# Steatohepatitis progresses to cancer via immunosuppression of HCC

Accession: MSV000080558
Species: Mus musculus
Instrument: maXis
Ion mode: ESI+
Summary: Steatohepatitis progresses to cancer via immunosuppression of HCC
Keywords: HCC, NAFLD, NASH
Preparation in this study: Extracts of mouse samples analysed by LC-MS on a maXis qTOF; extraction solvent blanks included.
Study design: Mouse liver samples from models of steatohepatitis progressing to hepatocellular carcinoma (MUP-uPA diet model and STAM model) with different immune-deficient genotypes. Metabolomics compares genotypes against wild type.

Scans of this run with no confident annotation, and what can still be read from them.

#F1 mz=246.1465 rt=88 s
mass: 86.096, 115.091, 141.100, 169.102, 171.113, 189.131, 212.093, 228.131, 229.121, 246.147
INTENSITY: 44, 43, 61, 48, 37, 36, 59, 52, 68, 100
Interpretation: Ion formula C10H20N3O4+; adduct and structure open. A better scan would help confirm this.

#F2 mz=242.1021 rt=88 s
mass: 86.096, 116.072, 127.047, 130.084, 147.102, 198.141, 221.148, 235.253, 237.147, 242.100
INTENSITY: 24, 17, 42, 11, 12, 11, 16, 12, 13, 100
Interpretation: Fragments with one fitting formula: 116.072 C5H10NO2+, 86.096 C5H12N+.

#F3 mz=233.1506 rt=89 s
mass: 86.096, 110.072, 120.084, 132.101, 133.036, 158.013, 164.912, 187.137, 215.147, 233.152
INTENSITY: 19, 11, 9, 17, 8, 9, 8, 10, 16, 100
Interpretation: Tentative composition C10H21N2O4+.

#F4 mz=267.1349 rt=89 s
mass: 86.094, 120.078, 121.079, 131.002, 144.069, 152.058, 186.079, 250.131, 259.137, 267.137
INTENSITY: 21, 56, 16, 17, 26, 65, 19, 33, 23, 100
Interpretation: Tentative composition C13H19N2O4+. A better scan would help confirm this.

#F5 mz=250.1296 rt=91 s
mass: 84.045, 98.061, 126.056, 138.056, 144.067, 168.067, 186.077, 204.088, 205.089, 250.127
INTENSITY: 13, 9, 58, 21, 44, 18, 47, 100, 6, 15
label: C4H6NO+, C5H8NO+, C6H8NO2+, C7H8NO2+, C6H10NO3+, C8H10NO3+ loss of C2H10O3, C8H12NO4+ loss of C2H8O2, C8H14NO5+ loss of C2H6O, -, C10H20NO6+ (precursor)
Interpretation: Tentatively CCOC1OC(CO)C(O)C(O)C1NC(C)=O (C10H19NO6, [M+H]+). Likely class: Organooxygen compounds.
Chance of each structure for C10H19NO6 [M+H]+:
  CCOC1OC(CO)C(O)C(O)C1NC(C)=O: 61%
  other: 39%

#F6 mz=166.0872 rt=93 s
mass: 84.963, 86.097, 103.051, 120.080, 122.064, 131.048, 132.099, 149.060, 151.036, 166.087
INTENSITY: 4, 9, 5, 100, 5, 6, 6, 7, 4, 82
label: -, -, -, C8H10N+ phenylalanine immonium, -, C9H7O+ loss of H2O + NH3, -, C9H9O2+ loss of NH3, -, C9H12NO2+ (precursor)
Interpretation: Likely Phenylalanine, NC(Cc1ccccc1)C(=O)O (C9H11NO2, [M+H]+). Likely class: Carboxylic acids and derivatives. A better scan would help confirm this.
Chance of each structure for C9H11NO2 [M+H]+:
  Phenylalanine, NC(Cc1ccccc1)C(=O)O: 84%
  other: 16%

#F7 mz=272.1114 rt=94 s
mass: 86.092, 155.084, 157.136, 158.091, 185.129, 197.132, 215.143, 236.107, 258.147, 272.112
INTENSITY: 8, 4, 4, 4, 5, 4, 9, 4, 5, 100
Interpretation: Ion formula C10H19NNaO6+; adduct and structure open. Another ion of the same compound would help confirm this.

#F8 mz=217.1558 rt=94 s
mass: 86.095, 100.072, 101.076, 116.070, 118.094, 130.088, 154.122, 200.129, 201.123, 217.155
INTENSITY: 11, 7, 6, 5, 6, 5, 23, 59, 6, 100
label: -, -, -, C5H10NO2+, -, -, C9H16NO+ loss of CH5NO2, C10H18NO3+ loss of NH3, C9H17N2O3+ loss of CH4, C10H21N2O3+ (precursor)
Interpretation: Likely formula C10H20N2O3 ([M+H]+, ion C10H21N2O3+). Likely class: Carboxylic acids and derivatives.

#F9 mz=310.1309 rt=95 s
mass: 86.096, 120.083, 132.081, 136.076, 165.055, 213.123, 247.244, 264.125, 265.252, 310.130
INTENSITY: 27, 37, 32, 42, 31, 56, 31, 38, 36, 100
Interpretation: Tentative composition C15H20NO6+. A better scan would help confirm this.

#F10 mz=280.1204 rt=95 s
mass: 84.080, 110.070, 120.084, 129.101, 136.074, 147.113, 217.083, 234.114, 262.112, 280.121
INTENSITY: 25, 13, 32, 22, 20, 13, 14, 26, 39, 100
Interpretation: Tentative composition C14H18NO5+. A better scan would help confirm this.

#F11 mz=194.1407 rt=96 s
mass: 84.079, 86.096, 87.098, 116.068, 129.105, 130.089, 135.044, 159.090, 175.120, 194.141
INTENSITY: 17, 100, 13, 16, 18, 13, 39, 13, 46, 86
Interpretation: Fragments with one fitting formula: 86.096 C5H12N+.

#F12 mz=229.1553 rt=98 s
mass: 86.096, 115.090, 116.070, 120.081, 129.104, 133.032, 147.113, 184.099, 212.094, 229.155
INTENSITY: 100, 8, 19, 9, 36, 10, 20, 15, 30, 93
label: C5H12N+, -, C5H10NO2+, C8H10N+, C6H13N2O+, -, C6H15N2O2+ loss of C5H6O, -, -, C11H21N2O3+ (precursor)
Interpretation: Likely formula C11H20N2O3 ([M+H]+, ion C11H21N2O3+). Likely class: Carboxylic acids and derivatives.

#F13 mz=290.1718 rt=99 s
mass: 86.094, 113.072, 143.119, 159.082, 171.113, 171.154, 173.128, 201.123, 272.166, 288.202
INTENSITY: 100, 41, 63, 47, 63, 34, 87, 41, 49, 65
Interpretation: Fragments with one fitting formula: 143.119 C7H15N2O+, 113.072 C5H9N2O+.

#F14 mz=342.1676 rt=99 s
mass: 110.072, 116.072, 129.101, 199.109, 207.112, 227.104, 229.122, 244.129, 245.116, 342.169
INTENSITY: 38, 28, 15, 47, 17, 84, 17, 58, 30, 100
label: C5H8N3+, C5H10NO2+, -, C9H15N2O3+, -, C10H15N2O4+, C13H15N3O+•, C10H18N3O4+ loss of C5H6O2, C10H17N2O5+ loss of C5H7NO, C15H24N3O6+ (precursor)
Interpretation: Likely formula C15H23N3O6 ([M+H]+, ion C15H24N3O6+). A better scan would help confirm this.
Chance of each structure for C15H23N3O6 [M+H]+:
  Pro-Glu-Pro, O=C(O)CCC(NC(=O)C1CCCN1)C(=O)N1CCCC1C(=O)O: 20%
  other: 80%

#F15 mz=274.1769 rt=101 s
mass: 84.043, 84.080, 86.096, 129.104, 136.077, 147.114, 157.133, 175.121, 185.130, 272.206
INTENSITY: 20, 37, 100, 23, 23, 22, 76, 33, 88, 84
label: -, -, C5H12N+, -, C8H10NO+, C6H15N2O2+, C8H17N2O+, -, C9H17N2O2+ loss of C3H7NO2, -
Interpretation: Likely formula C12H23N3O4 ([M+H]+, ion C12H24N3O4+).

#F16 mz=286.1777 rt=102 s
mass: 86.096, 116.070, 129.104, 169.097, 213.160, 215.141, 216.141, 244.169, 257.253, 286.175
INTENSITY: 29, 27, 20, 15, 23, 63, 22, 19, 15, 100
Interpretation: Likely formula C13H23N3O4 ([M+H]+, ion C13H24N3O4+).

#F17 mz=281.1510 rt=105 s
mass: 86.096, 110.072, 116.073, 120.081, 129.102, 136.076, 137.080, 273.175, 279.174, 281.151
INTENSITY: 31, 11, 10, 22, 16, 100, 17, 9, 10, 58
label: C5H12N+, -, -, C8H10N+, C6H13N2O+, C8H10NO+, -, -, -, C14H21N2O4+ (precursor)
Interpretation: Likely Tyrosyl-Valine, CC(C)C(NC(=O)C(N)Cc1ccc(O)cc1)C(=O)O or a close isomer (C14H20N2O4, [M+H]+). Likely class: Carboxylic acids and derivatives.
Chance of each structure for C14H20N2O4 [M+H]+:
  Tyrosyl-Valine, CC(C)C(NC(=O)C(N)Cc1ccc(O)cc1)C(=O)O: 80%
  other: 20%

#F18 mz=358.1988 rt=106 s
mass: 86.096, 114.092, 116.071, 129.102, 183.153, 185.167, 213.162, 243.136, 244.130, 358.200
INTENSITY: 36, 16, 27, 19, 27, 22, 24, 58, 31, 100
label: C5H12N+, C6H12NO+, C5H10NO2+, C6H13N2O+, -, C10H21N2O+, C11H21N2O2+, C11H19N2O4+, C10H18N3O4+, C16H28N3O6+ (precursor)
Interpretation: Tentative composition C16H28N3O6+.

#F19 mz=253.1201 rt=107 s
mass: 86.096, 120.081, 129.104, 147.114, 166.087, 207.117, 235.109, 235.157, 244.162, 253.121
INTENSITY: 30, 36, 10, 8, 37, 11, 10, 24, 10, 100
label: C5H12N+, C8H10N+, C6H13N2O+, -, C9H12NO2+ loss of C3H5NO2, -, C12H15N2O3+ loss of H2O, -, -, C12H17N2O4+ (precursor)
Interpretation: Likely Ser-phe, NC(CO)C(=O)NC(Cc1ccccc1)C(=O)O or a close isomer (C12H16N2O4, [M+H]+). Likely class: Carboxylic acids and derivatives.
Chance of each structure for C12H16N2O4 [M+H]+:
  Ser-phe, NC(CO)C(=O)NC(Cc1ccccc1)C(=O)O: 71%
  other: 29%

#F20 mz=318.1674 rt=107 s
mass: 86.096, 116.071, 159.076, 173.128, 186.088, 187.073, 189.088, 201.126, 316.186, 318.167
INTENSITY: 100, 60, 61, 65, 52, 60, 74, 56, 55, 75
label: C5H12N+, C5H10NO2+, C6H11N2O3+, C8H17N2O2+, C7H12N3O3+, C7H11N2O4+, C7H13N2O4+, C12H15N3+•, -, C13H24N3O6+ (precursor)
Interpretation: Likely formula C13H23N3O6 ([M+H]+, ion C13H24N3O6+).
Chance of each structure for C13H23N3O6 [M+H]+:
  Gly-Glu-Ile, CCC(C)C(NC(=O)C(CCC(=O)O)NC(=O)CN)C(=O)O: 14%
  Glu-Gly-Ile, CCC(C)C(NC(=O)CNC(=O)C(N)CCC(=O)O)C(=O)O: 10%
  Ala-Asp-Ile, CCC(C)C(NC(=O)C(CC(=O)O)NC(=O)C(C)N)C(=O)O: 7%
  Gly-Glu-Leu, CC(C)CC(NC(=O)C(CCC(=O)O)NC(=O)CN)C(=O)O: 5%
  other: 64%

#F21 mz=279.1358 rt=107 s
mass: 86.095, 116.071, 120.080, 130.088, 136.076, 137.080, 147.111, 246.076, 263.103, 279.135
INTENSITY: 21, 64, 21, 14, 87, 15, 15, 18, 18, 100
label: -, C5H10NO2+, -, -, C8H10NO+, -, -, -, C13H15N2O4+ loss of CH4, C14H19N2O4+ (precursor)
Interpretation: [M+H]+ of C14H18N2O4; a weak lead is tyrosyl-proline, NC(Cc1ccc(O)cc1)C(=O)N1CCCC1C(=O)O or something close to it. Likely class: Carboxylic acids and derivatives.
Chance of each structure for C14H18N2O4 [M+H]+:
  tyrosyl-proline, NC(Cc1ccc(O)cc1)C(=O)N1CCCC1C(=O)O: 65%
  other: 35%

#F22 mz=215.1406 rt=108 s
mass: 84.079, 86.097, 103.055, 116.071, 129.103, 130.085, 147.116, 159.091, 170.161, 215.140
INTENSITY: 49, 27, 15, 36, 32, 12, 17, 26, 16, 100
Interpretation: Tentative composition C10H19N2O3+. A better scan would help confirm this.

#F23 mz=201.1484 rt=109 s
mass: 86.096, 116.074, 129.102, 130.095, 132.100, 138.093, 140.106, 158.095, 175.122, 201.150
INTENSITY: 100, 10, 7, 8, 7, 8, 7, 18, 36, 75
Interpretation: Not annotated.

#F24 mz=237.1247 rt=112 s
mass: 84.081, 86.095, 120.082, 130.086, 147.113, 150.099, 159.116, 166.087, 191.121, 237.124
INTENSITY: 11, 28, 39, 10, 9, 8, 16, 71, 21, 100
label: C5H10N+, -, C8H10N+, C6H12NO2+, -, -, -, C9H12NO2+ loss of C3H5NO, -, C12H17N2O3+ (precursor)
Interpretation: [M+H]+ of C12H16N2O3; a weak lead is Ala-phe, CC(N)C(=O)NC(Cc1ccccc1)C(=O)O or something close to it. Likely class: Carboxylic acids and derivatives.
Chance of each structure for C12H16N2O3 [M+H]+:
  Ala-phe, CC(N)C(=O)NC(Cc1ccccc1)C(=O)O: 22%
  beta-Ala-Phe, NCCC(=O)NC(Cc1ccccc1)C(=O)O: 6%
  other: 72%

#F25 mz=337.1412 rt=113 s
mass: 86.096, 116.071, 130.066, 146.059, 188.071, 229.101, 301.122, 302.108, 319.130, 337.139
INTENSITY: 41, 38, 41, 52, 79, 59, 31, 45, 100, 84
label: C5H12N+, C5H10NO2+, C9H8N+, -, C11H10NO2+, -, C16H17N2O4+ loss of 2 H2O, -, C16H19N2O5+ loss of H2O, C16H21N2O6+ (precursor)
Interpretation: Likely formula C16H20N2O6 ([M+H]+, ion C16H21N2O6+).
Chance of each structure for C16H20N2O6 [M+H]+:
  NC(Cc1cn(C2OC(CO)C(O)C2O)c2ccccc12)C(=O)O (in silico): 11%
  other: 89%

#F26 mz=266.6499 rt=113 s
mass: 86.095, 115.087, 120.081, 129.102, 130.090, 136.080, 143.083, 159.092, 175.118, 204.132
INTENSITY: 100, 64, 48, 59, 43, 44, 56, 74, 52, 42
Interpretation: Not annotated.

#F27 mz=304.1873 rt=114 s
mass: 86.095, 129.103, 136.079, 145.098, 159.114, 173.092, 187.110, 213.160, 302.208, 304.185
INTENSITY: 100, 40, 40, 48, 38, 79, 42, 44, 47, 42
label: -, C6H13N2O+, -, C6H13N2O2+, C7H15N2O2+, C7H13N2O3+, C8H15N2O3+, C11H21N2O2+ loss of C2H5NO3, -, C13H26N3O5+ (precursor)
Interpretation: Likely formula C13H25N3O5 ([M+H]+, ion C13H26N3O5+).

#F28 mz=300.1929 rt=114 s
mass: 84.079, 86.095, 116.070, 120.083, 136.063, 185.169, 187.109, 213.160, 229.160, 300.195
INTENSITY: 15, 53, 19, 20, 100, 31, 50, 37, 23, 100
label: -, -, C5H10NO2+, -, C7H8N2O+•, -, C8H15N2O3+, C11H21N2O2+ loss of C3H5NO2, -, C14H26N3O4+ (precursor)
Interpretation: Likely formula C14H25N3O4 ([M+H]+, ion C14H26N3O4+). A better scan would help confirm this.
Chance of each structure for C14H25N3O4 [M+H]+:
  Ala-Pro-Ile, CCC(C)C(NC(=O)C1CCCN1C(=O)C(C)N)C(=O)O: 9%
  Ala-Pro-Leu, CC(C)CC(NC(=O)C1CCCN1C(=O)C(C)N)C(=O)O: 4%
  other: 87%

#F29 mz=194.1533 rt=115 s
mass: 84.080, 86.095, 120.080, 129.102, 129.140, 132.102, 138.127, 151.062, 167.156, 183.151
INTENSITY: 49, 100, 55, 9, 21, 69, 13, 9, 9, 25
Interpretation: Fragments with one fitting formula: 129.140 C7H17N2+.

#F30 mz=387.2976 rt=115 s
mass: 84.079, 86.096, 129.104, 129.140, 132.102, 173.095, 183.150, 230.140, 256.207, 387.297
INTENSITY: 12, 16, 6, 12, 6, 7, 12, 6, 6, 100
label: -, C5H12N+, C6H13N2O+, C7H17N2+, C6H14NO2+, C10H11N3+•, C10H19N2O+, C11H20NO4+, C18H26N+, C19H39N4O4+ (precursor)
Interpretation: Tentative composition C19H39N4O4+.

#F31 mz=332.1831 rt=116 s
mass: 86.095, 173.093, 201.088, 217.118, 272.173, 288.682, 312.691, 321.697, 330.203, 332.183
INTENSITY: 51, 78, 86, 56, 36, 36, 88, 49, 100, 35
label: -, C7H13N2O3+, C8H13N2O4+, C9H17N2O4+, -, -, -, -, -, C14H26N3O6+ (precursor)
Interpretation: Likely formula C14H25N3O6 ([M+H]+, ion C14H26N3O6+).
Chance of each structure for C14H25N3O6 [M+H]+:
  Glu-Ala-Leu, CC(C)CC(NC(=O)C(C)NC(=O)C(N)CCC(=O)O)C(=O)O: 7%
  Glu-Ala-Ile, CCC(C)C(NC(=O)C(C)NC(=O)C(N)CCC(=O)O)C(=O)O: 4%
  other: 89%

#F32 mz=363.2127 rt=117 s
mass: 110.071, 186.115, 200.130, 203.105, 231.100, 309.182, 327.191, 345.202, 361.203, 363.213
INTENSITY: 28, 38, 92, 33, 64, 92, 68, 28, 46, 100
label: -, C12H14N2+•, C10H18NO3+, C8H15N2O4+, C9H15N2O5+, C16H25N2O4+ loss of 3 H2O, C16H27N2O5+ loss of 2 H2O, C16H29N2O6+ loss of H2O, -, C16H31N2O7+ (precursor)
Interpretation: Likely formula C16H30N2O7 ([M+H]+, ion C16H31N2O7+). A better scan would help confirm this.

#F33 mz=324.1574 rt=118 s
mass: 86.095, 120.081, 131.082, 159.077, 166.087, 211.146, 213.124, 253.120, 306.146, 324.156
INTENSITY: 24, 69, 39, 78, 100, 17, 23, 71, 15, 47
label: -, C8H10N+, C5H11N2O2+, C6H11N2O3+, C9H12NO2+, C11H19N2O2+, C10H17N2O3+, C12H17N2O4+ loss of C3H5NO, C15H20N3O4+ loss of H2O, C15H22N3O5+ (precursor)
Interpretation: Likely Ala-Ser-Phe, CC(N)C(=O)NC(CO)C(=O)NC(Cc1ccccc1)C(=O)O or a close isomer (C15H21N3O5, [M+H]+).
Chance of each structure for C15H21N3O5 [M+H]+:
  Ala-Ser-Phe, CC(N)C(=O)NC(CO)C(=O)NC(Cc1ccccc1)C(=O)O: 73%
  other: 27%

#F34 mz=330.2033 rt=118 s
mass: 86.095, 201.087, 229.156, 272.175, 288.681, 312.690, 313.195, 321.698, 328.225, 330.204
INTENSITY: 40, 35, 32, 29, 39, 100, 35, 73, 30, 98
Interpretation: Tentative composition C15H28N3O5+. A better scan would help confirm this.
